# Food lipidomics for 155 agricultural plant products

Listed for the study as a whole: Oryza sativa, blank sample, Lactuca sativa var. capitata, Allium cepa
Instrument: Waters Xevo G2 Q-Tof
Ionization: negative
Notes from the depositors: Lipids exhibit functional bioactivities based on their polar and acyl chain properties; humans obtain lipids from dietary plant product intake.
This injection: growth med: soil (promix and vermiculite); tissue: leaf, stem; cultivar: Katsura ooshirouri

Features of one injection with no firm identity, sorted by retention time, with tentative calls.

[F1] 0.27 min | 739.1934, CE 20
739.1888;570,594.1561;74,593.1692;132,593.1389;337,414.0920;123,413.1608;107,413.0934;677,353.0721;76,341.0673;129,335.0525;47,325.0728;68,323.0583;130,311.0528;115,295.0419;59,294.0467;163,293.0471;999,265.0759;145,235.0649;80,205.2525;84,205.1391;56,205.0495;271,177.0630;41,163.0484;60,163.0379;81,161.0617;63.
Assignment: Ion formula C36H35O17-; adduct and structure open. A better scan would help confirm this.

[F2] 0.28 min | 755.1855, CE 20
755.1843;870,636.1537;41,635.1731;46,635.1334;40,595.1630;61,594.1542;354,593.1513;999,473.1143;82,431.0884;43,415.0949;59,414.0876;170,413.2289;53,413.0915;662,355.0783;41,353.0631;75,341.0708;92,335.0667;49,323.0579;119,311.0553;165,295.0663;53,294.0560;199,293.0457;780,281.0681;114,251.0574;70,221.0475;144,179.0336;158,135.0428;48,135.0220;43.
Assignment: [M-H]- of C36H36O18; a weak lead is O=C(C=Cc1ccc(O)c(O)c1)OCC1OC(OC2C(c3c(O)cc4oc(-c5ccc(O)cc5)cc(=O)c4c3O)OC(CO)C(O)C2O)C(O)C(O)C1O or something close to it. Likely class: Flavonoids.
Ranked candidates for C36H36O18 [M-H]-: O=C(C=Cc1ccc(O)c(O)c1)OCC1OC(OC2C(c3c(O)cc4oc(-c5ccc(O)cc5)cc(=O)c4c3O)OC(CO)C(O)C2O)C(O)C(O)C1O: 0.19; O=C(C=Cc1ccc(O)c(O)c1)OCC1OC(OC2C(c3c(O)cc(O)c4c(=O)cc(-c5ccc(O)cc5)oc34)OC(CO)C(O)C2O)C(O)C(O)C1O (in silico): 0.07; other: 0.74
Annotated peaks: m/z 755.1843 C36H35O18- precursor; m/z 635.1731 C33H31O13-; m/z 593.1513 C27H29O15-; m/z 473.1143 C16H25O16-; m/z 413.0915 C14H21O14-; m/z 341.0708 C11H17O12-; m/z 311.0553 C17H11O6-; m/z 295.0663 C10H15O10-; m/z 293.0457 C17H9O5-; m/z 281.0681 C13H13O7-

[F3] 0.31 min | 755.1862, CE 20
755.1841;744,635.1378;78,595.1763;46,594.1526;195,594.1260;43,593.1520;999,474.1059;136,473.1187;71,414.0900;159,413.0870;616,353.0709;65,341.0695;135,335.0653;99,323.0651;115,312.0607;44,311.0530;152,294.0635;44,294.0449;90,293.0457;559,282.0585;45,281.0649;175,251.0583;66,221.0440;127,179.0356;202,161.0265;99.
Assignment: [M-H]- of C36H36O18; a weak lead is O=C(C=Cc1ccc(O)c(O)c1)OCC1OC(OC2C(c3c(O)cc4oc(-c5ccc(O)cc5)cc(=O)c4c3O)OC(CO)C(O)C2O)C(O)C(O)C1O or something close to it. Likely class: Flavonoids.
Ranked candidates for C36H36O18 [M-H]-: O=C(C=Cc1ccc(O)c(O)c1)OCC1OC(OC2C(c3c(O)cc4oc(-c5ccc(O)cc5)cc(=O)c4c3O)OC(CO)C(O)C2O)C(O)C(O)C1O: 0.19; O=C(C=Cc1ccc(O)c(O)c1)OCC1OC(OC2C(c3c(O)cc(O)c4c(=O)cc(-c5ccc(O)cc5)oc34)OC(CO)C(O)C2O)C(O)C(O)C1O (in silico): 0.07; other: 0.74
Annotated peaks: m/z 755.1841 C36H35O18- precursor; m/z 635.1378 C32H27O14-; m/z 593.1520 C27H29O15-; m/z 413.0870 C21H17O9-; m/z 353.0709 C12H17O12-; m/z 293.0457 C17H9O5-; m/z 281.0649 C13H13O7-; m/z 221.0440 C11H9O5-; m/z 179.0356 C9H7O4-

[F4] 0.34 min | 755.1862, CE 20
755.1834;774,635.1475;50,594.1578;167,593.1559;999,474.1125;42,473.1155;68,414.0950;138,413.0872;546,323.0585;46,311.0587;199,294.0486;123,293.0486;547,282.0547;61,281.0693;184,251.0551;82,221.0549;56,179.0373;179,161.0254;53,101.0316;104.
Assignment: Ion formula C36H35O18-; adduct and structure open. A better scan would help confirm this.

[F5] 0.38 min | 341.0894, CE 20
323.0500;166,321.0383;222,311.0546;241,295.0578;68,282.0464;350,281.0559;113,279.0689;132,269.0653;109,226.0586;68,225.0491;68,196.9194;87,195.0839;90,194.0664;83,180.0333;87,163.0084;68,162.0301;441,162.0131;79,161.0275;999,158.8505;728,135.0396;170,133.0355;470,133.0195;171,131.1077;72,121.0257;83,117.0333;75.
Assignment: Tentative composition C15H17O9-. A better scan would help confirm this. Some main peaks are unassigned, so the spectrum may be mixed.

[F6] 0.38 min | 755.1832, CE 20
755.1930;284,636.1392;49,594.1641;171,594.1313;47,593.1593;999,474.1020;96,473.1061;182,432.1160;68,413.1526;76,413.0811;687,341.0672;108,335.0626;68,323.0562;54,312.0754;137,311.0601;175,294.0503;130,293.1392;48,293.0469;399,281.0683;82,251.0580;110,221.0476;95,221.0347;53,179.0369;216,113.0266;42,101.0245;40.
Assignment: Ion formula C36H35O18-; adduct and structure open. A better scan would help confirm this.

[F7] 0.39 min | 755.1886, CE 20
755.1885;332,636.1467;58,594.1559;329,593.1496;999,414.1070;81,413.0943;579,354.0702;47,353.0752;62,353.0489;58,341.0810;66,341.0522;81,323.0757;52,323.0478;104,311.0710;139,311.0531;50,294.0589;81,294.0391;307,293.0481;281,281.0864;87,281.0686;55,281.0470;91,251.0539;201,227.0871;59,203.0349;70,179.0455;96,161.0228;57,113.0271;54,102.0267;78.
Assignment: [M-H]- of C36H36O18; probably Isoorientin 2''-[p-coumaroyl-(->6)-glucoside], O=C(C=Cc1ccc(O)cc1)OCC1OC(OC2C(c3c(O)cc4oc(-c5ccc(O)c(O)c5)cc(=O)c4c3O)OC(CO)C(O)C2O)C(O)C(O)C1O or a near isomer. Likely class: Flavonoids. A better scan would help confirm this.
Ranked candidates for C36H36O18 [M-H]-: O=C(C=Cc1ccc(O)c(O)c1)OCC1OC(OC2C(c3c(O)cc4oc(-c5ccc(O)cc5)cc(=O)c4c3O)OC(CO)C(O)C2O)C(O)C(O)C1O: 0.16; O=C(C=Cc1ccc(O)c(O)c1)OCC1OC(OC2C(c3c(O)cc(O)c4c(=O)cc(-c5ccc(O)cc5)oc34)OC(CO)C(O)C2O)C(O)C(O)C1O (in silico): 0.11; Isoorientin 2''-[p-coumaroyl-(->6)-glucoside], O=C(C=Cc1ccc(O)cc1)OCC1OC(OC2C(c3c(O)cc4oc(-c5ccc(O)c(O)c5)cc(=O)c4c3O)OC(CO)C(O)C2O)C(O)C(O)C1O: 0.03; other: 0.70
Annotated peaks: m/z 755.1885 C36H35O18- precursor; m/z 593.1496 C27H29O15-; m/z 353.0489 C15H13O10-; m/z 341.0810 C22H13O4-; m/z 341.0522 C14H13O10-; m/z 323.0757 C15H15O8-; m/z 323.0478 C7H15O14-; m/z 311.0710 C21H11O3-; m/z 294.0391 C13H10O8-•; m/z 281.0864 C10H17O9-; m/z 227.0871 C18H11-; m/z 203.0349 C11H7O4-

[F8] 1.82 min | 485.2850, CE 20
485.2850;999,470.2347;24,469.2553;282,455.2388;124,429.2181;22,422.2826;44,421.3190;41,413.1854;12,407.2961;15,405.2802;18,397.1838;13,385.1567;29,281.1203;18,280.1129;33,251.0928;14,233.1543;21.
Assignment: Tentative composition C29H42O4P-. A better scan would help confirm this.

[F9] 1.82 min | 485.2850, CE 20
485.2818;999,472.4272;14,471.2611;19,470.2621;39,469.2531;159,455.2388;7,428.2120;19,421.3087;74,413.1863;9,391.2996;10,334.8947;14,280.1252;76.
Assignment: Tentative composition C29H42O4P-. A better scan would help confirm this.

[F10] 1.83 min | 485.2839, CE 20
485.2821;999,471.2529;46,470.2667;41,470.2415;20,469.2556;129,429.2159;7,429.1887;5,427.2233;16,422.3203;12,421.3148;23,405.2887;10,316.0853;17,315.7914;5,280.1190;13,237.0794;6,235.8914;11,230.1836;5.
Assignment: Tentative composition C29H42O4P-. A better scan would help confirm this.

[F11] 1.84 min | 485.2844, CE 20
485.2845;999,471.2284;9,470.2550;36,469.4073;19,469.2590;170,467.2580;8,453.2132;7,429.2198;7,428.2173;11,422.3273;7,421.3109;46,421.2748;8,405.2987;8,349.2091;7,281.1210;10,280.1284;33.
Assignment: Tentative composition C29H42O4P-. A better scan would help confirm this.

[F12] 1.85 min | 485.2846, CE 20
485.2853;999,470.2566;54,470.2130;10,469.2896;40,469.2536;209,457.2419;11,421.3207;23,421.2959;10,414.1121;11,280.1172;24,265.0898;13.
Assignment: Tentatively CC(C)(C)c1cc2c(c(C(C)(C)C)c1)OP(=O)(O)Oc1c(cc(C(C)(C)C)cc1C(C)(C)C)C2 (C29H43O4P, [M-H]-). A better scan would help confirm this.
Ranked candidates for C29H43O4P [M-H]-: CC(C)(C)c1cc2c(c(C(C)(C)C)c1)OP(=O)(O)Oc1c(cc(C(C)(C)C)cc1C(C)(C)C)C2: 0.58; other: 0.42
Annotated peaks: m/z 485.2853 C29H42O4P- precursor; m/z 469.2536 C28H38O4P- (CH4 lost)

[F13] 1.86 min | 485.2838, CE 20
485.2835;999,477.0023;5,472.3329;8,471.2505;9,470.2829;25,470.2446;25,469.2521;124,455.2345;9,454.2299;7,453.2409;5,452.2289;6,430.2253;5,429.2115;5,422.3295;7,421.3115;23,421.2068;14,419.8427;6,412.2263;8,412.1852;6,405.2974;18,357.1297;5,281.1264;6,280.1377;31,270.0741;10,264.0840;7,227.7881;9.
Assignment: Tentatively CC(C)(C)c1cc2c(c(C(C)(C)C)c1)OP(=O)(O)Oc1c(cc(C(C)(C)C)cc1C(C)(C)C)C2 (C29H43O4P, [M-H]-). A better scan would help confirm this.
Ranked candidates for C29H43O4P [M-H]-: CC(C)(C)c1cc2c(c(C(C)(C)C)c1)OP(=O)(O)Oc1c(cc(C(C)(C)C)cc1C(C)(C)C)C2: 0.58; other: 0.42
Annotated peaks: m/z 485.2835 C29H42O4P- precursor; m/z 469.2521 C28H38O4P- (CH4 lost); m/z 455.2345 C27H36O4P- (C2H6 lost)

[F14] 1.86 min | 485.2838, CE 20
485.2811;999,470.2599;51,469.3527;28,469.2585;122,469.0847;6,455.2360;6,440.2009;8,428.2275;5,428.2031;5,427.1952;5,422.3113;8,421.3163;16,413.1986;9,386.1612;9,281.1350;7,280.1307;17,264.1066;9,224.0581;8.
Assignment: Tentative composition C29H42O4P-. A better scan would help confirm this.

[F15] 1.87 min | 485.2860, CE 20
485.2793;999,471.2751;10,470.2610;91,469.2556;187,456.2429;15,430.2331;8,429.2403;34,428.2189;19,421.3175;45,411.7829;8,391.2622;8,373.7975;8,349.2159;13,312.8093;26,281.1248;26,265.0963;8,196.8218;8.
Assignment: Tentative composition C29H42O4P-. A better scan would help confirm this.

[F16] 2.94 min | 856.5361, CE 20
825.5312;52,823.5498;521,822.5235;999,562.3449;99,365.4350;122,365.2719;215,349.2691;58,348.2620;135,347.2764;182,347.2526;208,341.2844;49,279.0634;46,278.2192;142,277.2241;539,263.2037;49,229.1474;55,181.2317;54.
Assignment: Tentative composition C45H79NO12P-.

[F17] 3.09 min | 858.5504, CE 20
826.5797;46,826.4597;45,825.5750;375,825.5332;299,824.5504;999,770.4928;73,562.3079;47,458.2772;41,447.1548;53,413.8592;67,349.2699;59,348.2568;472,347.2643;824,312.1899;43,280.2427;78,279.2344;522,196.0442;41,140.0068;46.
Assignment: Tentative composition C45H81NO12P-. A better scan would help confirm this.

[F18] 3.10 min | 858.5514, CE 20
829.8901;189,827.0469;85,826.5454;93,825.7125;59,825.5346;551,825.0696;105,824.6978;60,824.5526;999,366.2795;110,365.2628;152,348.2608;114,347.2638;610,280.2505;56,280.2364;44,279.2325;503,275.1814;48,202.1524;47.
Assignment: Tentative composition C45H81NO12P-. A better scan would help confirm this.

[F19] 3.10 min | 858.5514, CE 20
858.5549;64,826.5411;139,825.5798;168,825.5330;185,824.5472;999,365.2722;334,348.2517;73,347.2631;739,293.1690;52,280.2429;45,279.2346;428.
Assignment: Tentative composition C45H81NO12P-. A better scan would help confirm this.
Annotated peaks: m/z 858.5549 C45H81NO12P- precursor; m/z 365.2722 C25H35NO-•; m/z 347.2631 C25H33N-•
